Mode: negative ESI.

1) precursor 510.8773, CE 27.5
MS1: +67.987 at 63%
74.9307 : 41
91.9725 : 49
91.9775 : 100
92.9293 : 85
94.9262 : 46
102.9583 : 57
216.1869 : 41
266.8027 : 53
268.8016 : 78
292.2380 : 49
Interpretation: Reads as inorganic or metal-containing ion. RT = 1.2 min

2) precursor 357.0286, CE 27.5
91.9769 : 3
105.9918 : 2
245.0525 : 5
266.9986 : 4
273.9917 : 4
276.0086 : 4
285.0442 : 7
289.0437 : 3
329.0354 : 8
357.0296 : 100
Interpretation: Precursor loses CO to 329.0354. Formula: undetermined. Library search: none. RT = 1.6 min

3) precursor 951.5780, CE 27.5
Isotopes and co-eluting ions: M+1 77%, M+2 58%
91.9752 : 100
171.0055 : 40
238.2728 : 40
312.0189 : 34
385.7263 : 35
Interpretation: Tentatively CC(C)(C)c1cc(CCC(=O)OCC(CO)(COC(=O)CCc2cc(C(C)(C)C)c(O)c(C(C)(C)C)c2)COC(=O)CCc2cc(C(C)(C)C)c(O)c(C(C)(C)C)c2)cc(C(C)(C)C)c1O (C56H84O10, [M+Cl]-). Another ion of the same compound would help confirm this. RT = 5.3 min.
Annotated peaks: 312.0189 = C17H9ClO4-•

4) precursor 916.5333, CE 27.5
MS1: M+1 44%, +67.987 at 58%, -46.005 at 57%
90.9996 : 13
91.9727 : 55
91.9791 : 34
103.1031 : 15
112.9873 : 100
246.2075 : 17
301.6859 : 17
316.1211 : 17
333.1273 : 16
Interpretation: Ion formula probably C48H80NNaO12P-. Another ion of the same compound would help confirm this. RT = 7.6 min.
Annotated peaks: 316.1211 = C17H18NO5-; 246.2075 = C13H28NO3-; 112.9873 = C4HO4-

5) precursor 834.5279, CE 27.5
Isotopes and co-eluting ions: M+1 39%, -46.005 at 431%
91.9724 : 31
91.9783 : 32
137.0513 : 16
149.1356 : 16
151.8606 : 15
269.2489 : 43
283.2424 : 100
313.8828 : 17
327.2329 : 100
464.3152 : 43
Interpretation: Ion formula probably C46H77NO10P-. RT = 9.1 min.
Annotated peaks: 283.2424 = C21H31-; 269.2489 = C17H33O2-

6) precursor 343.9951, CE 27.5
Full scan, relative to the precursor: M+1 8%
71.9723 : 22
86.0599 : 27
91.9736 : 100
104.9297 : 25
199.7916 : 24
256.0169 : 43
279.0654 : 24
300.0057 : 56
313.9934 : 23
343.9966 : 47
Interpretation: Precursor loses CO2 to 300.0057. Candidate ion formulas, none certain: C7H11N3O9PS- (score 0.09, explains 46%). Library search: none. RT = 10.2 min

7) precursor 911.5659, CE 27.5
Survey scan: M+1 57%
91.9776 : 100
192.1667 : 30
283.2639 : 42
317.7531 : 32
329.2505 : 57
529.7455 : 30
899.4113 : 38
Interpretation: Ion formula probably C49H84O13P-. Some main peaks are unassigned, so the spectrum may be mixed. RT = 10.5 min

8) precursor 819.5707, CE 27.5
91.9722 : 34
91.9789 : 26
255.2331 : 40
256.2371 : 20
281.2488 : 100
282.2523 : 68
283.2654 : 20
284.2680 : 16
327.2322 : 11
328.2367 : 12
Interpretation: Ion formula probably C47H81NO8P-. The selected precursor is its M+1 isotope peak. The spectrum may be mixed. RT = 10.5 min

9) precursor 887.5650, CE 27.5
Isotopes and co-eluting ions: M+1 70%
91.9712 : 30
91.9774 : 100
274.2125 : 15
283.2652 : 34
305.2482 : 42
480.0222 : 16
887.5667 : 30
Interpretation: The ion is C47H84O13P-. RT = 10.8 min

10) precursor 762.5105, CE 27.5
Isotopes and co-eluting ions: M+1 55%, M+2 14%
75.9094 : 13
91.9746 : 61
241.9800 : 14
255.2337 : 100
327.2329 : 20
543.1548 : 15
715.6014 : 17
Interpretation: Tentatively the lipid PE 38:6 (C43H74NO8P, [M-H]-). RT = 11.8 min.
Annotated peaks: 255.2337 = C16H31O2-

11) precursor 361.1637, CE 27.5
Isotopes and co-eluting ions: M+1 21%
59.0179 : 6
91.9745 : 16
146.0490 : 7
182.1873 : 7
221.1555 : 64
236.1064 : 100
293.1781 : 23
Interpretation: C18H26NaO6-; most likely C17H26O4 as [M-H+HCOONa]-. No structure assigned. Another ion of the same compound would help confirm this. RT = 15.0 min.
Annotated peaks: 293.1781 = C17H25O4-; 236.1064 = C13H16O4-•; 221.1555 = C14H21O2-

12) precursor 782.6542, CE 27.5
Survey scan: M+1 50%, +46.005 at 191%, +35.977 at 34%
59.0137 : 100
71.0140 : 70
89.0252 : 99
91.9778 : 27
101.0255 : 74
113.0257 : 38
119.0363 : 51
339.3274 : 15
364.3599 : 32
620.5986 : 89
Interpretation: Likely the lipid HexCer 40:1;O2 (C46H89NO8, [M-H]-). RT = 15.5 min.
Annotated peaks: 620.5986 = C40H78NO3-; 364.3599 = C24H46NO-; 339.3274 = C22H43O2-; 119.0363 = C4H7O4-; 113.0257 = C5H5O3-; 101.0255 = C4H5O3-; 89.0252 = C3H5O3-; 71.0140 = C3H3O2-; 59.0137 = C2H3O2-

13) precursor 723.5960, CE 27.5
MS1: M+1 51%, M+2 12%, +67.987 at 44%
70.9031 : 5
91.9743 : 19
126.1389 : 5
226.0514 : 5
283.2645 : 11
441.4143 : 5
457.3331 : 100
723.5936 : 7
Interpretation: Candidate ion formulas, none certain: C47H79O5- (score 0.18, explains 75%). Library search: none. RT = 16.5 min

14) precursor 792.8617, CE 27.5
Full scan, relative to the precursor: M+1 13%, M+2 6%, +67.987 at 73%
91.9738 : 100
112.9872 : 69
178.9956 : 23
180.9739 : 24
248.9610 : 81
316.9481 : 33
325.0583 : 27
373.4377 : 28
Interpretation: Reads as salt cluster ion (C12H12O24Na11-). RT = 36.2 min

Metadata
Species: Mus musculus
Mass spectrometer: Thermo Q Exactive Orbitrap
Medium: control diet
Treatment: vehicle
Material: blood plasma
Sample metadata: chromatography: Reversed phase; Thermo Acclaim C30 (150 x 2.1mm,3um); diet: ctrl; sample source: Plasma
Study: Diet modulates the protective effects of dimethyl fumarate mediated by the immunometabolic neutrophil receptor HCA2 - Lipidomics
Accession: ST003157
